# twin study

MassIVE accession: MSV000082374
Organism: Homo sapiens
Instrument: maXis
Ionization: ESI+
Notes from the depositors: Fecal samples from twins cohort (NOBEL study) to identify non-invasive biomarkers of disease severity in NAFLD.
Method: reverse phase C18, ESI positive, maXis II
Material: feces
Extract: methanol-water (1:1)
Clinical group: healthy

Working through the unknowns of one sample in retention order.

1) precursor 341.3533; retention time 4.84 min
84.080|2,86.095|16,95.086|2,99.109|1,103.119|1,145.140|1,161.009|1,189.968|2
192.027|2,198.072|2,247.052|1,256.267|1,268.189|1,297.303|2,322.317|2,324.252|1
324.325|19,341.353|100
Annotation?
Likely formula C21H44N2O ([M+H]+, ion C21H45N2O+). A better scan would help confirm this.
Peaks: 341.353 = C21H45N2O+ precursor | 324.325 = C21H42NO+ loss of NH3 | 95.086 = C7H11+ | 84.080 = C5H10N+

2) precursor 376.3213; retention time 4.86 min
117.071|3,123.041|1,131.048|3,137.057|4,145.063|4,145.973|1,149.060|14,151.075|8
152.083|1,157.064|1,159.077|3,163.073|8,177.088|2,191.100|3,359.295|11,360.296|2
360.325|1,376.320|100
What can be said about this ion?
Composition C24H42NO2+; not identified further. A better scan would help confirm this.

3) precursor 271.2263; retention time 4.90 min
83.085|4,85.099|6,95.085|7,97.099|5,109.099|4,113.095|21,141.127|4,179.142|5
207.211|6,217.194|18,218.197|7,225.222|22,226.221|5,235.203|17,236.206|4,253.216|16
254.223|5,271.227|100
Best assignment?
Composition C16H31O3+; not identified further. A better scan would help confirm this.

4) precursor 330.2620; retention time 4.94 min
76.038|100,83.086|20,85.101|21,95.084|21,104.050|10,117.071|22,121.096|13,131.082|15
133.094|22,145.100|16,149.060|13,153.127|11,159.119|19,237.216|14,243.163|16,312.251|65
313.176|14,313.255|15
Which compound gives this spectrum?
Tentative composition C18H36NO4+.
Candidates for C18H35NO4 [M+H]+, with the chance of each: 3-hydroxyhexadecanoyl glycine, CCCCCCCCCCCCCC(O)CC(=O)NCC(=O)O: 0.21 | other: 0.79
Peaks: 312.251 = C18H34NO3+ loss of H2O | 153.127 = C10H17O+ loss of C8H19NO3 | 145.100 = C11H13+ loss of C7H23NO4 | 95.084 = C7H11+ | 85.101 = C6H13+ | 83.086 = C6H11+ | 76.038 = C2H6NO2+

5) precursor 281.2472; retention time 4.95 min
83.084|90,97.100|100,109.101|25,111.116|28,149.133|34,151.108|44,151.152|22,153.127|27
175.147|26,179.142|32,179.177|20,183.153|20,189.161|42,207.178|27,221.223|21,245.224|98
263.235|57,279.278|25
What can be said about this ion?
Tentatively the lipid FA 18:2 (C18H32O2, [M+H]+). Much of the strong signal is not assigned to this ion.

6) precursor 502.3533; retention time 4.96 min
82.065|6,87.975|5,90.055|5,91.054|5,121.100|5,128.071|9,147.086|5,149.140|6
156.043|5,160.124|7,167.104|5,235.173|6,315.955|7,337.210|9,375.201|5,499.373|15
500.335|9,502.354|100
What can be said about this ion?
Small ions: 91.054 C7H7+, 90.055 C3H8NO2+, 82.065 C5H8N+. Commonly read as 91.054 (benzyl or tropylium), though other structures fit. Formula: undetermined. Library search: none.

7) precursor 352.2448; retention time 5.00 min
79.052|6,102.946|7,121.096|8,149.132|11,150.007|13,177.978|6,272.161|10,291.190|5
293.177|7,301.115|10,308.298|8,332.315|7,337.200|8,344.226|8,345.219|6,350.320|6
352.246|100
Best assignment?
Composition C18H35NNaO4+; not identified further. This ion alone may not settle the call.

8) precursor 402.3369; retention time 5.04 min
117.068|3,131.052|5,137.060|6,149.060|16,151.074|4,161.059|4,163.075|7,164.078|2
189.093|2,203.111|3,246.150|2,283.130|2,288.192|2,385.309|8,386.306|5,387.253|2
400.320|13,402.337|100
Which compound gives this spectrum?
Composition C26H44NO2+; not identified further.

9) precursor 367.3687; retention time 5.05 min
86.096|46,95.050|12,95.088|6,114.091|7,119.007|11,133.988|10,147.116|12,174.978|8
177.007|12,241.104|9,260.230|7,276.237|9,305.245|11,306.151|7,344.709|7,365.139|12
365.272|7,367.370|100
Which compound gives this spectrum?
Small ions: 147.116 C11H15+, 114.091 C6H12NO+, 86.096 C5H12N+. Commonly read as 86.096 (leucine or isoleucine immonium), though other structures fit. Formula: undetermined. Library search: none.

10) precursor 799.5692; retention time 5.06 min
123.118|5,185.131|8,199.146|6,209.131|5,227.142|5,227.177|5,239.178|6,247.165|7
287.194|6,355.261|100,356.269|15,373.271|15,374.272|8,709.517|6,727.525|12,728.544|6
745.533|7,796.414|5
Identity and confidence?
Tentative composition C48H79O9+.
Candidates for C48H78O9 [M+H]+, with the chance of each: CC(CCC(=O)OC1CCC2(C)C(C1)CC(O)C1C2CC(O)C2(C)C(C(C)CCC(=O)O)CCC12)C1CCC2C3C(O)CC4CC(O)CCC4(C)C3CC(O)C12C: 0.34 | other: 0.66
Peaks: 745.533 = C48H73O6+ loss of 3 H2O | 727.525 = C48H71O5+ loss of H8O4 | 373.271 = C24H37O3+ | 356.269 = C24H36O2+• | 355.261 = C24H35O2+ | 239.178 = C18H23+ | 227.177 = C17H23+ | 227.142 = C16H19O+ | 209.131 = C16H17+ | 199.146 = C15H19+ | 185.131 = C14H17+

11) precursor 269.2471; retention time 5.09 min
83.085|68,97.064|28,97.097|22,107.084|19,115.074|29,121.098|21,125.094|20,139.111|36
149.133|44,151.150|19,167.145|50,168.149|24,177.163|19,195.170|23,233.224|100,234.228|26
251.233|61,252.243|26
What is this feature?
Tentative composition C17H33O2+.

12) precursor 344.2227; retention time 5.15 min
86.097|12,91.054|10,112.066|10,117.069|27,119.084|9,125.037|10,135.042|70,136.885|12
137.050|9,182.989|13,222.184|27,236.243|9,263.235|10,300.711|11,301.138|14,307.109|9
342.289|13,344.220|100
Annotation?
Composition C21H30NO3+; not identified further. A better scan would help confirm this.

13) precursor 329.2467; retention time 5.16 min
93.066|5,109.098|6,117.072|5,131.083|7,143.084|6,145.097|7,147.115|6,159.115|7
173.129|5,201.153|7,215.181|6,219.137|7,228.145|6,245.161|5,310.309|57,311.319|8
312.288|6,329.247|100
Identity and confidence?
Tentative composition C22H33O2+.

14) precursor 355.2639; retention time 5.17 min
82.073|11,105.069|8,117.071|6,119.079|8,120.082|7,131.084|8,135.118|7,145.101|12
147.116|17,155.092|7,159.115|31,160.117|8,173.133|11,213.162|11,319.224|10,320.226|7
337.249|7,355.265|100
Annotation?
Losses from the precursor: H2O + NH3 to 320.226. Small ions: 155.092 C6H11N4O+, 147.116 C11H15+, 145.101 C11H13+, 131.084 C10H11+, 105.069 C8H9+. Formula: undetermined. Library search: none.

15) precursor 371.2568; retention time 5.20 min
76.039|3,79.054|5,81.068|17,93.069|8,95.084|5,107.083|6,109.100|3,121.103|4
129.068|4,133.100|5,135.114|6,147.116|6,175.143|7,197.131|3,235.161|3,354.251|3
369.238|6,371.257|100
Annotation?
Small ions: 147.116 C11H15+, 133.100 C10H13+, 109.100 C8H13+, 95.084 C7H11+, 93.069 C7H9+, 79.054 C6H7+, 76.039 C2H6NO2+. Formula: undetermined. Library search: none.

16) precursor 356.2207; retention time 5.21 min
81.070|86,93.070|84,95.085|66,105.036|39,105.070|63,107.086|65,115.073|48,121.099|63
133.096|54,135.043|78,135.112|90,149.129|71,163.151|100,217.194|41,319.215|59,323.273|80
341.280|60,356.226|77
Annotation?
Small ions: 135.112 C5H15N2O2+, 133.096 C5H13N2O2+, 95.085 C7H11+, 93.070 C7H9+, 81.070 C6H9+. Formula: undetermined. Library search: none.

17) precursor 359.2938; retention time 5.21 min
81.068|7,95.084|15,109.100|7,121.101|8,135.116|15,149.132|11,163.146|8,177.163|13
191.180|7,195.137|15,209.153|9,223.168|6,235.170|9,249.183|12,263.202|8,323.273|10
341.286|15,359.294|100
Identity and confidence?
Tentatively Lithocholic acid, CC(CCC(=O)O)C1CCC2C3CCC4CC(O)CCC4(C)C3CCC12C (C24H40O3, [M+H-H2O]+).
Candidates for C24H40O3 [M+H-H2O]+, with the chance of each: Lithocholic acid, CC(CCC(=O)O)C1CCC2C3CCC4CC(O)CCC4(C)C3CCC12C: 0.52 | CC(CCC(=O)O)C1CCC2C3CCC4(O)CCCCC4(C)C3CCC12C: 0.04 | CC(CCC(=O)O)C1CCC2C3CCC4CCCC(O)C4(C)C3CCC12C: 0.04 | other: 0.40
Peaks: 359.294 = C24H39O2+ precursor | 323.273 = C24H35+ loss of 2 H2O | 249.183 = C16H25O2+ loss of C8H14 | 223.168 = C14H23O2+ loss of C10H16 | 209.153 = C13H21O2+ loss of C11H18 | 195.137 = C12H19O2+ loss of C12H20 | 177.163 = C13H21+ loss of C11H18O2 | 149.132 = C11H17+ | 135.116 = C10H15+ | 121.101 = C9H13+ | 109.100 = C8H13+ | 95.084 = C7H11+

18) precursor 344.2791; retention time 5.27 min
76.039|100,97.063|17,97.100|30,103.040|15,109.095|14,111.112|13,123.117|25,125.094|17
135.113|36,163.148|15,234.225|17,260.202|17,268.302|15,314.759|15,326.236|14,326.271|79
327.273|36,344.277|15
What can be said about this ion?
Composition C19H38NO4+; not identified further.

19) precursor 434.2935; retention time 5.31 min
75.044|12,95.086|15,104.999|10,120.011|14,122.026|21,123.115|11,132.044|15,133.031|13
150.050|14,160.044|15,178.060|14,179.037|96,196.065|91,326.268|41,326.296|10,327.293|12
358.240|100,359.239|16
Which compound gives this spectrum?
[M+H]+ of C22H43NO5S; a weak lead is CCCCCCCCCCCCCCCC(=O)NC(CSCC(O)CO)C(=O)O or something close to it. Class: Carboxylic acids and derivatives.
Candidates for C22H43NO5S [M+H]+, with the chance of each: CCCCCCCCCCCCCCCC(=O)NC(CSCC(O)CO)C(=O)O: 0.57 | CCCCCCCCCCCCCCCC(=O)NC(CSC(CO)CO)C(=O)O: 0.04 | other: 0.39
Peaks: 358.240 = C19H36NO3S+ loss of C3H8O2 | 326.268 = C19H36NO3+ loss of C3H8O2S | 179.037 = C6H11O4S+ | 150.050 = C9H10S+• | 133.031 = C5H9O2S+ | 132.044 = C8H6NO+ | 122.026 = C3H8NO2S+ | 120.011 = C3H6NO2S+ | 104.999 = C3H5O2S+ | 75.044 = C3H7O2+

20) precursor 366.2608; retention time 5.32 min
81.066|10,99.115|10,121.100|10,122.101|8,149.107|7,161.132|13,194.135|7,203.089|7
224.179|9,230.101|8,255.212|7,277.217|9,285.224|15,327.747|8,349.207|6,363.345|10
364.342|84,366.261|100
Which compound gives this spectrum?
Composition C19H37NNaO4+; not identified further. This ion alone may not settle the call.

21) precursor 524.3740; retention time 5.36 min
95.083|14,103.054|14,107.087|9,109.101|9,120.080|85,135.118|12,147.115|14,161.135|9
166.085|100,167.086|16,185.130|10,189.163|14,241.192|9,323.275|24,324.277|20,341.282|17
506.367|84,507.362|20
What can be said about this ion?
Small ions: 120.080 C8H10N+, 109.101 C8H13+, 103.054 C8H7+. Commonly read as 120.080 (phenylalanine immonium), though other structures fit. Formula: undetermined. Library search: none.

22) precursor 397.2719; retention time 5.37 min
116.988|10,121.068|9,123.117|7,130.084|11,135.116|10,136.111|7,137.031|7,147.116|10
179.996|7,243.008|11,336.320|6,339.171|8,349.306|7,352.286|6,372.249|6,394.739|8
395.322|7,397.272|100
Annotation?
Composition C24H38NaO3+; not identified further. This ion alone may not settle the call.

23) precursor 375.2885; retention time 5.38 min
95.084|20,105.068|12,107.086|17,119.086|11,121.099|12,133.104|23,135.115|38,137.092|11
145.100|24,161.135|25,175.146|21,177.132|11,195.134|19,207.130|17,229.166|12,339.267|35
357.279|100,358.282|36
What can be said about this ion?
Composition C24H39O3+; not identified further.

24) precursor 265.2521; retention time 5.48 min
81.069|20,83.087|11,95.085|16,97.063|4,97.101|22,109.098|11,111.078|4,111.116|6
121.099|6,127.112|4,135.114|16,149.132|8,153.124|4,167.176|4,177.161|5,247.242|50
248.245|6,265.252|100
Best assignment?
Likely formula C18H34O2 ([M+H-H2O]+, ion C18H33O+).
Peaks: 265.252 = C18H33O+ precursor | 247.242 = C18H31+ loss of H2O | 149.132 = C11H17+ loss of C7H16O | 127.112 = C8H15O+ loss of C10H18 | 111.116 = C8H15+ loss of C10H18O | 97.101 = C7H13+ loss of C11H20O | 95.085 = C7H11+ loss of C11H22O | 81.069 = C6H9+ loss of C12H24O

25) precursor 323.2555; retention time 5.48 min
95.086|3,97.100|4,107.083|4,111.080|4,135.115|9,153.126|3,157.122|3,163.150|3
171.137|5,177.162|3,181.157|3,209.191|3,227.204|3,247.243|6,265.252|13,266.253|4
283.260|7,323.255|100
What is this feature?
Tentative composition C18H36NaO3+.
Peaks: 323.255 = C18H36NaO3+ precursor | 283.260 = C18H35O2+ loss of HNaO | 265.252 = C18H33O+ loss of H3NaO2 | 177.162 = C13H21+ loss of C5H15NaO3 | 171.137 = C10H19O2+ loss of C8H17NaO | 157.122 = C9H17O2+ loss of C9H19NaO | 153.126 = C10H17O+ loss of C8H19NaO2 | 135.115 = C10H15+ loss of C8H21NaO3 | 111.080 = C7H11O+ | 97.100 = C7H13+ | 95.086 = C7H11+
